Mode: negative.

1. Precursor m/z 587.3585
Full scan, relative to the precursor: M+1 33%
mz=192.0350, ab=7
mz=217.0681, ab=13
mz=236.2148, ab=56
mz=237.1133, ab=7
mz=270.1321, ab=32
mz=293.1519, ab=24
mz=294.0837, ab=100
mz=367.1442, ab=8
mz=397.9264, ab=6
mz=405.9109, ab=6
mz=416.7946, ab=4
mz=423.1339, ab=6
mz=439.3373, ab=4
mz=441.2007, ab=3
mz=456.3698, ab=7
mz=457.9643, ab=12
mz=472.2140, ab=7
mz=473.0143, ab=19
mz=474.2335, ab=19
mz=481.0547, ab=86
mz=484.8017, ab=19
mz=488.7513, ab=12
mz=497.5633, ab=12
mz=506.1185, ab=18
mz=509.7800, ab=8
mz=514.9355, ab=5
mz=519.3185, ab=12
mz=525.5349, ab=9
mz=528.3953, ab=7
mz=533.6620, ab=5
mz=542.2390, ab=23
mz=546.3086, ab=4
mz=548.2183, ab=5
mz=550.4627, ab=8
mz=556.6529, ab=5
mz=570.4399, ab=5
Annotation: Tentative composition C34H51O8-. Some main peaks are unassigned, so the spectrum may be mixed. Elutes at 4450 s. Energy setting: 35.

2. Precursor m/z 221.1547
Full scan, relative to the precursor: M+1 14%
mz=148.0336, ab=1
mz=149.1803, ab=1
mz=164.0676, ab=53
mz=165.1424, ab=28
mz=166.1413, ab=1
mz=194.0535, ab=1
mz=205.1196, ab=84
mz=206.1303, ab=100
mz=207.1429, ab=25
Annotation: Ion formula C14H21O2-; adduct and structure open. Some main peaks are unassigned, so the spectrum may be mixed. Elutes at 4451 s. Energy setting: 35.

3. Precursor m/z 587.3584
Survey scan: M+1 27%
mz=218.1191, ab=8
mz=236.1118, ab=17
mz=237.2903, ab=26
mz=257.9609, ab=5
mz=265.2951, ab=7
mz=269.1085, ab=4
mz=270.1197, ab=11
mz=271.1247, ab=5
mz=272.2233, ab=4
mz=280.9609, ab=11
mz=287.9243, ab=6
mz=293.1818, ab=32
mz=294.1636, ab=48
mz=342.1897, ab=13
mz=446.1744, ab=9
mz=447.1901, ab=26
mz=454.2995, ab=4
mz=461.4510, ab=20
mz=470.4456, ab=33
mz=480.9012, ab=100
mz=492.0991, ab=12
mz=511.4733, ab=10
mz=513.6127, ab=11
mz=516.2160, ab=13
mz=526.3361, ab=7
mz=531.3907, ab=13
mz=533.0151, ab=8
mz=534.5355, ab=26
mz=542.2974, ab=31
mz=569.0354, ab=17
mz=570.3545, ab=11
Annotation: Tentative composition C34H51O8-. Some main peaks are unassigned, so the spectrum may be mixed. Elutes at 4452 s. Energy setting: 35.

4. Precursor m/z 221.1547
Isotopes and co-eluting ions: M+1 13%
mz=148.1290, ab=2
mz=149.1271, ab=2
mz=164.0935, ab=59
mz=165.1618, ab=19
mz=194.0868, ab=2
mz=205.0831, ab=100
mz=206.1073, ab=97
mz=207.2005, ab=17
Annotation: Tentative composition C14H21O2-. Some main peaks are unassigned, so the spectrum may be mixed. Elutes at 4454 s. Energy setting: 35.

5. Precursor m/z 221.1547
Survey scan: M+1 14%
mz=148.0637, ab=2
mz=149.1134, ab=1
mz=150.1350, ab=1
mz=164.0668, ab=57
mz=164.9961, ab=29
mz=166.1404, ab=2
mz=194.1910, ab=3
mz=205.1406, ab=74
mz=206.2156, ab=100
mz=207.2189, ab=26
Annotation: Tentative composition C14H21O2-. Some main peaks are unassigned, so the spectrum may be mixed. Elutes at 4455 s. Energy setting: 35.

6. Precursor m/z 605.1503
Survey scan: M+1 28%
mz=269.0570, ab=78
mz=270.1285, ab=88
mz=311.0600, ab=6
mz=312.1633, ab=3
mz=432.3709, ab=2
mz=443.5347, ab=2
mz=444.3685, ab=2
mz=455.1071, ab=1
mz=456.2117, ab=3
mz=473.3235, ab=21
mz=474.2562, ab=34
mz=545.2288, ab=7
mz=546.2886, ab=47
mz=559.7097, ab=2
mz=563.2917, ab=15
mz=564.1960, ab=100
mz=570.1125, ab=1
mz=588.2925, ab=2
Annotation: Tentative composition C28H29O15-. A better scan would help confirm this. Some main peaks are unassigned, so the spectrum may be mixed. Elutes at 4456 s. Energy setting: 35.

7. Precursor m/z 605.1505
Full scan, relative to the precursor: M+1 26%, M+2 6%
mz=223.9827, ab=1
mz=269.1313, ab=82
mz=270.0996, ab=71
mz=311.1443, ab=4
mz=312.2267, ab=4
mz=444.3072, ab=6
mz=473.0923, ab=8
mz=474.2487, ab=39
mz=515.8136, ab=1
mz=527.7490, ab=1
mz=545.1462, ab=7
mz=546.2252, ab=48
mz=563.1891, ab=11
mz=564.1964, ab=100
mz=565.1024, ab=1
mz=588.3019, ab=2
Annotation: Tentative composition C28H29O15-. A better scan would help confirm this. Some main peaks are unassigned, so the spectrum may be mixed. Elutes at 4457 s. Energy setting: 35.

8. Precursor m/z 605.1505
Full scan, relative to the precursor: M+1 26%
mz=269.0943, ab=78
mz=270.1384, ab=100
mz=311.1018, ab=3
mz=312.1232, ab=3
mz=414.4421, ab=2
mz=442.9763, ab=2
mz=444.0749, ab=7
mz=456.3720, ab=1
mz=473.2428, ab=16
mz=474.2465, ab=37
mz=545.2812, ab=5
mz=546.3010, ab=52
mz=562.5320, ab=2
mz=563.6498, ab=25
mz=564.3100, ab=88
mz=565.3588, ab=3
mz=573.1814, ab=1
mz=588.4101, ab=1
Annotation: Tentative composition C28H29O15-. A better scan would help confirm this. Some main peaks are unassigned, so the spectrum may be mixed. Elutes at 4460 s. Energy setting: 35.

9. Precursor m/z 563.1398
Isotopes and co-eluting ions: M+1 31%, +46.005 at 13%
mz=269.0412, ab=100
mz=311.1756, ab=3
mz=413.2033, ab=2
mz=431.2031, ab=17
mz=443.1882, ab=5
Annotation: Tentative composition C26H27O14-. A better scan would help confirm this. Elutes at 4461 s. Energy setting: 35.

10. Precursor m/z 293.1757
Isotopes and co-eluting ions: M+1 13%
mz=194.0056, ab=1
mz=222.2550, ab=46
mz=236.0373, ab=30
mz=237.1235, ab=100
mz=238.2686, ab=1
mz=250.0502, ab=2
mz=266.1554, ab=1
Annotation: Tentative composition C17H25O4-. Some main peaks are unassigned, so the spectrum may be mixed. Elutes at 4463 s. Energy setting: 35.

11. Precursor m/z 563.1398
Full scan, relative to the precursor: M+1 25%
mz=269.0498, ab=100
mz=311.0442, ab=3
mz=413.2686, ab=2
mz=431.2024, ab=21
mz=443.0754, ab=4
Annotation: Tentative composition C26H27O14-. A better scan would help confirm this. Elutes at 4463 s. Energy setting: 35.

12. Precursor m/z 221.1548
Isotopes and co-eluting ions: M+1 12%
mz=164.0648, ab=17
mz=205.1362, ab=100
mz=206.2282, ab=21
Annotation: Tentative composition C14H21O2-. A better scan would help confirm this. Some main peaks are unassigned, so the spectrum may be mixed. Elutes at 4465 s. Energy setting: 35.

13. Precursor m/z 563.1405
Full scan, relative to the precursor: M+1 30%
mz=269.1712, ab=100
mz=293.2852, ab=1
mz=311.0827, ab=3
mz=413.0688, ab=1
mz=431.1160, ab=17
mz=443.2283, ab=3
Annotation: Tentative composition C26H27O14-. A better scan would help confirm this. Some main peaks are unassigned, so the spectrum may be mixed. Elutes at 4466 s. Energy setting: 35.

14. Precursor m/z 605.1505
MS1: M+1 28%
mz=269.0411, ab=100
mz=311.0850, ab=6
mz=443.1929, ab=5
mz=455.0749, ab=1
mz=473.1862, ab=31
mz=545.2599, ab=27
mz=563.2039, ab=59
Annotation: Tentative composition C28H29O15-. A better scan would help confirm this. Elutes at 4468 s. Energy setting: 35.

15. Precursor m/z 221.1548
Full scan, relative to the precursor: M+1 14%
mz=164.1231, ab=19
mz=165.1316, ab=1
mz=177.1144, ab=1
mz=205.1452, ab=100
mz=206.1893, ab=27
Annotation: Tentative composition C14H21O2-. A better scan would help confirm this. Some main peaks are unassigned, so the spectrum may be mixed. Elutes at 4468 s. Energy setting: 35.

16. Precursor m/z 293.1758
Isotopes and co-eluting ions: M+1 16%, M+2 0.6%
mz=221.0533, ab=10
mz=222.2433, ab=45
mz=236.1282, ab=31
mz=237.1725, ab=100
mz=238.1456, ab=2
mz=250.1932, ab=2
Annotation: Tentative composition C17H25O4-. Some main peaks are unassigned, so the spectrum may be mixed. Elutes at 4468 s. Energy setting: 35.

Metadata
Listed for the study as a whole: Petroselinum crispum, blank sample
MS platform: LTQ-FT (Thermo Fisher Scientific)
Run details: tissue: shoot; treatment: greenhouse grown, 15N labeled; cultivar: Paramount
Data set: LC-MS analysis of parsley
